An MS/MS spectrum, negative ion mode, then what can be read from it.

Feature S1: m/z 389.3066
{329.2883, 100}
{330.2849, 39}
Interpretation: Ion formula C25H41O3-; adduct and structure open. A better scan would help confirm this. Much of the strong signal is not assigned to this ion. It comes off at 10.2 min.

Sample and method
Sample origin: Asparagopsis taxiformis
Mass spectrometer: Bruker timsTOF
Preparation in this study: Freeze-dried biomass extracted with DCM:MeOH 2:1, fractionated by VLC (B', D', F', H', I'); Kinetex C18 reversed phase, water/acetonitrile with formic acid gradient, timsTOF Pro 2, negative ESI, DDA.
Sample: time: Fall; material: gametophyte thalli; sampling year: 2021; temp: 27
Project: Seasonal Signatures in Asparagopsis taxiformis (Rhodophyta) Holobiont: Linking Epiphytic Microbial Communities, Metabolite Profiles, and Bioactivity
